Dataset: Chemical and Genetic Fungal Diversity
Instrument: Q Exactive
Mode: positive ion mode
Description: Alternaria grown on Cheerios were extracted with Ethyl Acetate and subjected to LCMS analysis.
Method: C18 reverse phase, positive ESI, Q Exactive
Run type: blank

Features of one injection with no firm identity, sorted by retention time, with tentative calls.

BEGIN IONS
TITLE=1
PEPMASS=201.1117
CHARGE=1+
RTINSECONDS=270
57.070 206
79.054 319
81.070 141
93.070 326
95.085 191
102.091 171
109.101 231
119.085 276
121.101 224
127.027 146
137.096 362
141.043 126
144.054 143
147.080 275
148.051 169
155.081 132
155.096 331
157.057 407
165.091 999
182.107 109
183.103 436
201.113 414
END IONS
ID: Main product ions: 165.091 C10H13O2+, 137.096 C9H13O+, 93.070 C7H9+, 79.054 C6H7+. Likely formula C10H16O4 ([M+H]+, ion C10H17O4+). (p = 0.89)

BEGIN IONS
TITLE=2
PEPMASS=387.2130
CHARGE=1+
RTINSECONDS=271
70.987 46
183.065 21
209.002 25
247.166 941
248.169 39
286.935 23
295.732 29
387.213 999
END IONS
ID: Tentative composition C21H32NaO5+. (p = 0.85)

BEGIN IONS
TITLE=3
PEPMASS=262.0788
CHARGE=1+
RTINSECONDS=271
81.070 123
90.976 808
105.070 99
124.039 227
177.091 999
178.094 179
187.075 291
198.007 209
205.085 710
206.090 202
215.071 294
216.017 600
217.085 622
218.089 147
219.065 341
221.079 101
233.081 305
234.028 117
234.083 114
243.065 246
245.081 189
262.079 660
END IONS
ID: Tentative composition C14H13O5+. The selected precursor is its M+1 isotope peak. (p = 0.67)

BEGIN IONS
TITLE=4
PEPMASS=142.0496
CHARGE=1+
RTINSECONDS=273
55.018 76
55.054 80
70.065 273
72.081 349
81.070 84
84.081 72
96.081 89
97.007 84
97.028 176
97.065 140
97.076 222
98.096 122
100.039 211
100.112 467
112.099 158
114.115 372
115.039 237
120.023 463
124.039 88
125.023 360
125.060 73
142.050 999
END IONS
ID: The ion is C6H8NO3+. This scan alone may not settle the call.

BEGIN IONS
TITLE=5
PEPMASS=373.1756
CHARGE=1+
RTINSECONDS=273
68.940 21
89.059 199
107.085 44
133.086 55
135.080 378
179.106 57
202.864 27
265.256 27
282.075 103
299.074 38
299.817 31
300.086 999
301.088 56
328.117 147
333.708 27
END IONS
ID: Candidate ion formulas, none certain: C20H25N2O5+ (67% of fragment height). Neutral losses: C2H7N to 328.117. By mass alone: 135.080 C9H11O+, 133.086 C6H13O3+, 89.059 C4H9O2+.

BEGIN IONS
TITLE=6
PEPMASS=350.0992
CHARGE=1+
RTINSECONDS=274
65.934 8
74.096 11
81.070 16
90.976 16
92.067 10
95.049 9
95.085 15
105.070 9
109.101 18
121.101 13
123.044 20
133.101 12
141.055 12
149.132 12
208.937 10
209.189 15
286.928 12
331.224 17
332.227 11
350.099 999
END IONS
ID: Tentative composition C18H17NNaO5+. (p = 0.59).
Possible structures for C18H17NO5 [M+Na]+ (probability): COc1ccc2c(c1)c(=O)oc1cc(OCC(=O)N(C)C)ccc12: 10%; COc1ccc(OC)c(C(=O)c2oc3ccc(OC)cc3c2N)c1: 3%; something else: 87%

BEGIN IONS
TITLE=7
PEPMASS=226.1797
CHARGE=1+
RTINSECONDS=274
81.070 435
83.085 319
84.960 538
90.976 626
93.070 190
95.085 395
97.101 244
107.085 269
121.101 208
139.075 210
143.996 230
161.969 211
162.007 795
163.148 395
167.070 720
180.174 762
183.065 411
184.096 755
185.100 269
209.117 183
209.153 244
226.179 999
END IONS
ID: Peaks explained: 180.174 C12H22N+, 163.148 C12H19+, 95.085 C7H11+, 81.070 C6H9+. Tentative composition C13H24NO2+.

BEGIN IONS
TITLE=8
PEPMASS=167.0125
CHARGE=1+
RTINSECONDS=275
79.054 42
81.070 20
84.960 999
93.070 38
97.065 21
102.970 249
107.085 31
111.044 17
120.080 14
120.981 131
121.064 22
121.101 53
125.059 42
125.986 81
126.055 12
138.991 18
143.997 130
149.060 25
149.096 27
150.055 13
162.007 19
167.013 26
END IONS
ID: Reads as inorganic or metal-containing ion. (p = 0.80)

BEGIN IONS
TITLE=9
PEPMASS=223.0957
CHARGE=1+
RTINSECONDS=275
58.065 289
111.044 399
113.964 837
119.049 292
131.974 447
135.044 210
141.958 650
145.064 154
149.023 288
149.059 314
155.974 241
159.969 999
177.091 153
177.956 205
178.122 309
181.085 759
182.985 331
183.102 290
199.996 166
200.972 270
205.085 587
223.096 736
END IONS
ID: Assigned ions: 205.085 C12H13O3+, 181.085 C10H13O3+, 149.059 C9H9O2+, 111.044 C6H7O2+. Likely formula C12H14O4 ([M+H]+, ion C12H15O4+).

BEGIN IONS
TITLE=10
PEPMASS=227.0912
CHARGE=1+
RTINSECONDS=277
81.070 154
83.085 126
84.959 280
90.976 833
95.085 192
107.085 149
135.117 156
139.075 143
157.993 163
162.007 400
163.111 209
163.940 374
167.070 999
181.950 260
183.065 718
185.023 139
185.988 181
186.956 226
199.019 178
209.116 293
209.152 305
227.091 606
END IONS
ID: The ion is C11H15O5+. This scan alone may not settle the call.

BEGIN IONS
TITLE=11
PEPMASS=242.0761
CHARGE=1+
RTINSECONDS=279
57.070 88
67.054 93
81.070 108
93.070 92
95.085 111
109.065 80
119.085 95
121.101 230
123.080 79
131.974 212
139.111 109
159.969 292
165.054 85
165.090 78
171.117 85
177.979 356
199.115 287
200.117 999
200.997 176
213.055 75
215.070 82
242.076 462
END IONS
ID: By mass alone: 57.070 C4H9+.

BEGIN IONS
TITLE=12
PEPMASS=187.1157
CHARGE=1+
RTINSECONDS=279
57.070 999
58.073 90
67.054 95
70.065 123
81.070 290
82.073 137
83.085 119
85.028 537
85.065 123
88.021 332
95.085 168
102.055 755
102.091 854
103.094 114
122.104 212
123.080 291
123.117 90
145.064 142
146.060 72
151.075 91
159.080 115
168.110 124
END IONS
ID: Likely formula C9H15NO3 ([M+H]+, ion C9H16NO3+). The selected precursor is its M+1 isotope peak. (p = 0.73)

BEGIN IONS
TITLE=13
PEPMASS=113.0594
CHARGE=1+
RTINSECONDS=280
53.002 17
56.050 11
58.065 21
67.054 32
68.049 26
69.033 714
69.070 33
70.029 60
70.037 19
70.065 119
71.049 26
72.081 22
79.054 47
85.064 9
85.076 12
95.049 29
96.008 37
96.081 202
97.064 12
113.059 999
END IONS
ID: By mass alone: 79.054 C6H7+, 70.029 C3H4NO+, 69.033 C4H5O+.

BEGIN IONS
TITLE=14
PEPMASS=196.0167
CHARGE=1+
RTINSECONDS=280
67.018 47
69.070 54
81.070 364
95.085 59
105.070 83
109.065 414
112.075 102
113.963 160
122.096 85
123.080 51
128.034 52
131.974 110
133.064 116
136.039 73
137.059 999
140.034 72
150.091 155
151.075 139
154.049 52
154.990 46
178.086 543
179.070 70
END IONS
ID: Not annotated.

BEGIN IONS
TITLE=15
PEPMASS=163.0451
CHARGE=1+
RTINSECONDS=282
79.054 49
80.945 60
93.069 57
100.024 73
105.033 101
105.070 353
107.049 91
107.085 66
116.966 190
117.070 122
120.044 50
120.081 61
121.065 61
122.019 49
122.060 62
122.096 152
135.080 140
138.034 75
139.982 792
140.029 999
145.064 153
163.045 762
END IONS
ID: By mass alone: 117.070 C9H9+.

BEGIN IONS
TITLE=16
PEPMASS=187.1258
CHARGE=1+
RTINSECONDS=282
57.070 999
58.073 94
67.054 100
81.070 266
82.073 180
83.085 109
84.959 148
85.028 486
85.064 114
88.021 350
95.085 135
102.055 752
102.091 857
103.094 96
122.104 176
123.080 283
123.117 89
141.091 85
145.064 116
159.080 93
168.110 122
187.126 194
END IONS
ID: Tentative composition C9H19N2S+. The call may need more than this one scan. Some main peaks are unassigned, so the spectrum may be mixed.

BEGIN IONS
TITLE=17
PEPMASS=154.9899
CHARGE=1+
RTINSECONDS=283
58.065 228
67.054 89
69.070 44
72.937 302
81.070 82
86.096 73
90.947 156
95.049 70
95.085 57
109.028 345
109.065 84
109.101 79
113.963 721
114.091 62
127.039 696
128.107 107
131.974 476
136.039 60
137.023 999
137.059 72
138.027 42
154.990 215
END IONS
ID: Likely iron adduct ion: FeC4H7N2O+. (p = 0.93)

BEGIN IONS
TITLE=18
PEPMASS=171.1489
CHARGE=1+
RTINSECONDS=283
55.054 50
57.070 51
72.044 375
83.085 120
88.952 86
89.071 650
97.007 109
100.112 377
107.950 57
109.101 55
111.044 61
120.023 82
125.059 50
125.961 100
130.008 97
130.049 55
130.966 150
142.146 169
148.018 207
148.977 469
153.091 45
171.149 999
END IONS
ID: Main product ions: 109.101 C8H13+, 100.112 C6H14N+, 89.071 C3H9N2O+, 83.085 C6H11+, 72.044 C3H6NO+, 57.070 C4H9+. Likely formula C9H18N2O ([M+H]+, ion C9H19N2O+). (p = 0.86)

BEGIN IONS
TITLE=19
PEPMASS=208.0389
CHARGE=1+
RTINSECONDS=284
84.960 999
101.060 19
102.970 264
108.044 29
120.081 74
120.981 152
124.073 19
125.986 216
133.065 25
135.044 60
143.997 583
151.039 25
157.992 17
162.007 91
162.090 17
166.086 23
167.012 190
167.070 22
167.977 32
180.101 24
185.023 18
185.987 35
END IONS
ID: Likely calcium adduct ion: CaC7H10N3O2+. (p = 0.63)

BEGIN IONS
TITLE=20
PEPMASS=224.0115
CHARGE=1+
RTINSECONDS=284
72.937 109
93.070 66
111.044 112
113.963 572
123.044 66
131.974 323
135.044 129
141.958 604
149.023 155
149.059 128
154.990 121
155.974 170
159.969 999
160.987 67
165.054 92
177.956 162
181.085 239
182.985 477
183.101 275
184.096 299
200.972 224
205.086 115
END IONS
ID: Likely iron adduct ion: FeC7H10N3O2+. (p = 0.90)

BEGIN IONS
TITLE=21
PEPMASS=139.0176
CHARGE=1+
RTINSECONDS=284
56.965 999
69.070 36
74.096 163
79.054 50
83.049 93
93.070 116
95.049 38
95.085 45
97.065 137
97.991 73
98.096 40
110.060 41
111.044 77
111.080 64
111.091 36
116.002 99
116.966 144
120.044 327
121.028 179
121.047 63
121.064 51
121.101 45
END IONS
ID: Likely calcium adduct ion: CaC4H7N2O+. This scan alone may not settle the call. (p = 0.77)

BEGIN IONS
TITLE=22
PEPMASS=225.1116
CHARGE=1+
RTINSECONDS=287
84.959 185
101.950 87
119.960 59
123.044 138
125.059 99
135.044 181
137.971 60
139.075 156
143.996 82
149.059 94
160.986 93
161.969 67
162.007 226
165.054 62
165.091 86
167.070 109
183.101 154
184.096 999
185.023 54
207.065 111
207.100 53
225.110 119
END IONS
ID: Assigned ions: 139.075 C8H11O2+, 135.044 C8H7O2+. Likely formula C12H16O4 ([M+H]+, ion C12H17O4+). Some main peaks are unassigned, so the spectrum may be mixed.
